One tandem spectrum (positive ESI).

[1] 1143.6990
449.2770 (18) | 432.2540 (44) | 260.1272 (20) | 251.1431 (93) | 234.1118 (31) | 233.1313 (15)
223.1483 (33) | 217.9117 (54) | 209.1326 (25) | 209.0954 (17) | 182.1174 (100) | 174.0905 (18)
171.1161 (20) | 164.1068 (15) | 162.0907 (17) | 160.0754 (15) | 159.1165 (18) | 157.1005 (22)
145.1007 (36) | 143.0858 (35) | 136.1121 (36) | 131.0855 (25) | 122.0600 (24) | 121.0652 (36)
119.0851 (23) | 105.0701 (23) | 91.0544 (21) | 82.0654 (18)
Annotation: Low-mass fragments fit 143.0858 C11H11+, 136.1121 C9H14N+, 131.0855 C10H11+, 122.0600 C7H8NO+, 121.0652 C8H9O+, 105.0701 C8H9+, 91.0544 C7H7+, 82.0654 C5H8N+. tR 318 s.

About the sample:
The study covers: Botrytis cinerea, Bacillus subtilis
MS platform: Q Exactive HF
Method: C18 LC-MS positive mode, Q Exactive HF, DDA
Title: Botrytis-Bacillus - Interaction
Repository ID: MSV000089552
